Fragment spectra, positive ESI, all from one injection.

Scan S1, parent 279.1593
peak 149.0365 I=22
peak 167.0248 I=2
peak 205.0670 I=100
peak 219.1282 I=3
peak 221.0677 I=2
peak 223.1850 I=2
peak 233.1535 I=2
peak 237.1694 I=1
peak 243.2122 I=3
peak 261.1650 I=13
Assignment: The ion is C16H23O4+. This scan alone may not settle the call. Much of the strong signal is not assigned to this ion. RT = 261 s

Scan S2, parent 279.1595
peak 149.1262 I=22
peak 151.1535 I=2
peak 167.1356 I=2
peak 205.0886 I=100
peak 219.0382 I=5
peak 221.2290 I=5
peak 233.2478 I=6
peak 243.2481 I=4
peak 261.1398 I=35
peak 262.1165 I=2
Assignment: Ion formula probably C16H23O4+. This scan alone may not settle the call. Much of the strong signal is not assigned to this ion. RT = 41 s

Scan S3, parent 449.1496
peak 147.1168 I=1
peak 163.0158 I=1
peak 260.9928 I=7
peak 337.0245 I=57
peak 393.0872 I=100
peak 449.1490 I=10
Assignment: Formula candidates: C19H31O8P2+ 0.43; C24H27NaO5P+ 0.09. Precursor loses C4H8 to 393.0872. RT = 181 s

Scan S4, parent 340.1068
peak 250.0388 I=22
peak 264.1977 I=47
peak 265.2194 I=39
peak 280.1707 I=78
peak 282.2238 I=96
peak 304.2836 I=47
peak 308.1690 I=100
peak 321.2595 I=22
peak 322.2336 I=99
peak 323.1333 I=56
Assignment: The ion is C12H22NO8S+. Another ion of the same compound would help confirm this. RT = 175 s

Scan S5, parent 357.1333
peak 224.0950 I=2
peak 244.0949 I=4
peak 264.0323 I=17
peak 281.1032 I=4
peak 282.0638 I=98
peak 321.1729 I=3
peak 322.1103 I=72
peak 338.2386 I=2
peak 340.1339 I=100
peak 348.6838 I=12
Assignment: The ion is C12H25N2O8S+. This scan alone may not settle the call. Much of the strong signal is not assigned to this ion. RT = 143 s

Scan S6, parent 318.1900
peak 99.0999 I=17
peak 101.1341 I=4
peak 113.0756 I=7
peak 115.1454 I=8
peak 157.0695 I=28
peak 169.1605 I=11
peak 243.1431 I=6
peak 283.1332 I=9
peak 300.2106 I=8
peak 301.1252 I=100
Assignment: The ion is C15H28NO6+. This scan alone may not settle the call. Much of the strong signal is not assigned to this ion. RT = 36 s

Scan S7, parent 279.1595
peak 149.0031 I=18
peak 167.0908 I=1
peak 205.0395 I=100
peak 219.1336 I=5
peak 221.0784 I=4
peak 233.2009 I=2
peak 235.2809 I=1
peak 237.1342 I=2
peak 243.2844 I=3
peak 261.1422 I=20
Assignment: The ion is C16H23O4+. This scan alone may not settle the call. Much of the strong signal is not assigned to this ion. RT = 127 s

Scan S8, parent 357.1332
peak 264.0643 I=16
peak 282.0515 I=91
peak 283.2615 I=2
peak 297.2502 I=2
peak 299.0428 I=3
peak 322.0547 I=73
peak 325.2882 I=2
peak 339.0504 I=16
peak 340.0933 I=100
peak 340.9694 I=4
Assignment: The ion is C12H25N2O8S+. This scan alone may not settle the call. RT = 191 s

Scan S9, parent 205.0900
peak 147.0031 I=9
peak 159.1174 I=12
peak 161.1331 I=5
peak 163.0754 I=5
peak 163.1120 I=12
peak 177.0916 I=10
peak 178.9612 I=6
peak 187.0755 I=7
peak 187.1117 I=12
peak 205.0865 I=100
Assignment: Unknown. RT = 105 s

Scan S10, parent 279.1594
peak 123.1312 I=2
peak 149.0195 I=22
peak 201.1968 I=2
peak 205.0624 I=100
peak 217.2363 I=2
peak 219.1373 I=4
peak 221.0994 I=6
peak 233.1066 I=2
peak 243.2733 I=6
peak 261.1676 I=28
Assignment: The ion is C16H23O4+. This scan alone may not settle the call. Much of the strong signal is not assigned to this ion. RT = 79 s

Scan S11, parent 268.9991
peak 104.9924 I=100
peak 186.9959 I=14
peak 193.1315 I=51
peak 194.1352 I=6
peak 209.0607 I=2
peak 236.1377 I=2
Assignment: Reads as salt cluster ion (C6H9O6Na4+). This scan alone may not settle the call. RT = 156 s

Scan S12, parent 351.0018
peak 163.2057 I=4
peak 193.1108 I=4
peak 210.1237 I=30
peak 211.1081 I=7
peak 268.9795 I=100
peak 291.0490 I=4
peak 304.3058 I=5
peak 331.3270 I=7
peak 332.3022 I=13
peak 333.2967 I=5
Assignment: Reads as salt cluster ion (C8H12O8Na5+). This scan alone may not settle the call. RT = 165 s

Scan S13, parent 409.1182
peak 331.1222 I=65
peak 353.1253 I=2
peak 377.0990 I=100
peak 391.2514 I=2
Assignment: Reads as metal adduct ion. This scan alone may not settle the call. RT = 255 s

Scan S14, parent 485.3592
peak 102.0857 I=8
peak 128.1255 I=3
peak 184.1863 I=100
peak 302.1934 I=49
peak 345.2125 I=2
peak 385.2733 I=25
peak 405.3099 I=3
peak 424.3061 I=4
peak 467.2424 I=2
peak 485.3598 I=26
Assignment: Ion formula probably C26H49N2O6+. This scan alone may not settle the call. Much of the strong signal is not assigned to this ion. RT = 207 s

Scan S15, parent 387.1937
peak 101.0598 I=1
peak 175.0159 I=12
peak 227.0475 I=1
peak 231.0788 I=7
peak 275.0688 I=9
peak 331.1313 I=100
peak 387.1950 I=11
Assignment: Formula candidates: C19H32O6P+ 0.59; C24H28NaO3+ 0.09. Assuming C19H32O6P+: fragment formulas: 331.1313 C15H24O6P+, 275.0688 C11H16O6P+, 231.0788 C10H16O4P+, 175.0159 C6H8O4P+. Precursor loses C4H8 to 331.1313. RT = 231 s

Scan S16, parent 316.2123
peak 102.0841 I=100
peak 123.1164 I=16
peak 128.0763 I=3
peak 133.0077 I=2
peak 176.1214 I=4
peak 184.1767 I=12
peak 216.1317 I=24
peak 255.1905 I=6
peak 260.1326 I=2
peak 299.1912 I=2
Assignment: The ion is C16H30NO5+. This scan alone may not settle the call. Much of the strong signal is not assigned to this ion. RT = 181 s

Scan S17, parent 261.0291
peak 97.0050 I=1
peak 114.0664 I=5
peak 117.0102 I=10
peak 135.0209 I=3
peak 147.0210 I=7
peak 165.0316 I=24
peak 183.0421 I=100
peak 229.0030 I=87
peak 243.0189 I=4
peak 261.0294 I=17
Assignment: Reads as metal adduct ion. RT = 138 s

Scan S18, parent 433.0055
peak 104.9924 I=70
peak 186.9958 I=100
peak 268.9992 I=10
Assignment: Reads as salt cluster ion (C10H15O10Na6+). RT = 159 s

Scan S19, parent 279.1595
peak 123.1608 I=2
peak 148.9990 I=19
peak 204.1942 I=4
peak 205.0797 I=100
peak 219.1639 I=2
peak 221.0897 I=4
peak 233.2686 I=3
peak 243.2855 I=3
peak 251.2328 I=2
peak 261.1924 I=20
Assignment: The ion is C16H23O4+. This scan alone may not settle the call. Much of the strong signal is not assigned to this ion. RT = 194 s

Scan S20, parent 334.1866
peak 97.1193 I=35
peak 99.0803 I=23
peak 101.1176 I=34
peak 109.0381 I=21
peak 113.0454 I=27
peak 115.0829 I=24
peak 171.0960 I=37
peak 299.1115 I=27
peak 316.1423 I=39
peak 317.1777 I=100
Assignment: Ion formula probably C15H28NO7+. This scan alone may not settle the call. Much of the strong signal is not assigned to this ion. RT = 80 s

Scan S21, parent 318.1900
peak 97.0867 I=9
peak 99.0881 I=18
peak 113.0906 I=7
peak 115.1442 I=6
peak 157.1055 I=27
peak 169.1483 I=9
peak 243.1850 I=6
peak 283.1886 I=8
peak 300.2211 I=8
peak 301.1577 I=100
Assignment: The ion is C15H28NO6+. This scan alone may not settle the call. Much of the strong signal is not assigned to this ion. RT = 123 s

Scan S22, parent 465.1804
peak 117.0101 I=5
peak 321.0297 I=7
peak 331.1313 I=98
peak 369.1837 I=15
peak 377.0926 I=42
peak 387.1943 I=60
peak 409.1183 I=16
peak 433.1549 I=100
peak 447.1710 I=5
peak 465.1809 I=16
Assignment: Formula candidates: C20H35O8P2+ 0.81. Top candidate: [M+H]+ of C20H34O8P2. Assuming C20H35O8P2+: main product ions: 447.1710 C20H33O7P2+, 433.1549 C19H31O7P2+, 409.1183 C16H27O8P2+, 377.0926 C15H23O7P2+, 369.1837 C19H30O5P+, 321.0297 C11H15O7P2+. Precursor loses CH4O to 433.1549, C4H8 to 409.1183. RT = 263 s

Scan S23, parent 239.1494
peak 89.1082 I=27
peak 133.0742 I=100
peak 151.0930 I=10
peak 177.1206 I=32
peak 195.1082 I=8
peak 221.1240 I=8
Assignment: The ion is C10H23O6+. This scan alone may not settle the call. Much of the strong signal is not assigned to this ion. RT = 143 s

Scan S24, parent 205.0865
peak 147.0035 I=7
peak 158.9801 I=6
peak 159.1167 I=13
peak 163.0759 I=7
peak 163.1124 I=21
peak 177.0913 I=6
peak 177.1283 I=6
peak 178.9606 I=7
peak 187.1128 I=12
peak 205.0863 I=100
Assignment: Ion formula probably C12H13O3+. This scan alone may not settle the call. RT = 117 s

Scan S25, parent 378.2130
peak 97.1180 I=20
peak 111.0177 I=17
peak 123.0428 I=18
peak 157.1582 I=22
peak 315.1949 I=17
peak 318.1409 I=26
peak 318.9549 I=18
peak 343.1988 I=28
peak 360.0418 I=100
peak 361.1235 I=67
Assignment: Ion formula probably C17H32NO8+. This scan alone may not settle the call. Much of the strong signal is not assigned to this ion. RT = 46 s

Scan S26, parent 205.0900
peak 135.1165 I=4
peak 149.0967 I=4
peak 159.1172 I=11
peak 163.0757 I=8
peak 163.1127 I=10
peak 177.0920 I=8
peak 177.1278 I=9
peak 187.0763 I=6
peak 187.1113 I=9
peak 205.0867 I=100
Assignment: No confident match or formula. RT = 130 s

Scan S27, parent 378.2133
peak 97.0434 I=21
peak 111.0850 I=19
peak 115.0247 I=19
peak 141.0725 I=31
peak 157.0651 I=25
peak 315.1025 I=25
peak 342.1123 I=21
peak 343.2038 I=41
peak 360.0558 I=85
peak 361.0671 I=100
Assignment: Ion formula probably C17H32NO8+. This scan alone may not settle the call. Much of the strong signal is not assigned to this ion. RT = 83 s

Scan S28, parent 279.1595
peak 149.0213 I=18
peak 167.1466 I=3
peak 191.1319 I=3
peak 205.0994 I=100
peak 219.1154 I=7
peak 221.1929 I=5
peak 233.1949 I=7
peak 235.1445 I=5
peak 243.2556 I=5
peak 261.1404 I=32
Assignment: The ion is C16H23O4+. This scan alone may not settle the call. RT = 16 s

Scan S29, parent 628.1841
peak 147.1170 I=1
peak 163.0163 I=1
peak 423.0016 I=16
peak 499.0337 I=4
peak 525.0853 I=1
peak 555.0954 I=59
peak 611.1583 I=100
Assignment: Formula candidates: C22H34N3O18+ 0.69; C25H35NNaO16+ 0.17. Assuming C22H34N3O18+: fragment formulas: 611.1583 C22H31N2O18+, 555.0954 C18H23N2O18+, 499.0337 C14H15N2O18+, 423.0016 C8H11N2O18+. Precursor loses NH3 to 611.1583. RT = 247 s

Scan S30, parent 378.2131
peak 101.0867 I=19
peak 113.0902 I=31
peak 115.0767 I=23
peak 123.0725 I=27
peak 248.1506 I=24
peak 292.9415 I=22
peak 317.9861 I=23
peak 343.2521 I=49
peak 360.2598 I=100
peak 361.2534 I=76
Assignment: Ion formula probably C17H32NO8+. This scan alone may not settle the call. Much of the strong signal is not assigned to this ion. RT = 108 s

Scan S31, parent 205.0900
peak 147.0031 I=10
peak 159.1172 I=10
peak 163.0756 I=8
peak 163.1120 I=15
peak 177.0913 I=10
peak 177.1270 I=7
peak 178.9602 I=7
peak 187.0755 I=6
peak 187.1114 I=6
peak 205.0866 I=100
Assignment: No annotation. RT = 67 s

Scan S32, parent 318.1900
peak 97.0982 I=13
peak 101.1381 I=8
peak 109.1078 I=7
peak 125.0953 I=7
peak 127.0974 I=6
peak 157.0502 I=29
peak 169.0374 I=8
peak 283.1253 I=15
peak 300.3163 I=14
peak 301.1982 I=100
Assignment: The ion is C15H28NO6+. This scan alone may not settle the call. Much of the strong signal is not assigned to this ion. RT = 13 s

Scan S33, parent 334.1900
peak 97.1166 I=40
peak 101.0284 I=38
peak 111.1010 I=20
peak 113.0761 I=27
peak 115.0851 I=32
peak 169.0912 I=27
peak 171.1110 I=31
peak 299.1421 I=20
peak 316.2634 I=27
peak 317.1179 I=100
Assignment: Unknown. RT = 67 s

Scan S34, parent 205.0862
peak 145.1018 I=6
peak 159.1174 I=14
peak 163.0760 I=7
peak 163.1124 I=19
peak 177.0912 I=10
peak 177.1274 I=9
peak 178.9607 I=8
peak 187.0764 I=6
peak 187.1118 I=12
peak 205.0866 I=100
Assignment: Ion formula probably C12H13O3+. RT = 93 s

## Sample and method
Acquired on: LTQ Velos ETD
Preparation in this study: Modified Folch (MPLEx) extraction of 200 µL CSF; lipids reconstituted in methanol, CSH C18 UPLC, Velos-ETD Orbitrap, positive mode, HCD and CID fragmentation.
Run type: pooled QC
Method: lipidomics LC-MS/MS positive mode
Title: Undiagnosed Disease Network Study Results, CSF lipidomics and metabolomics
Tags: metabolomics, lipidomics, rare disease, undiagnosed diseases, cerebrospinal fluid
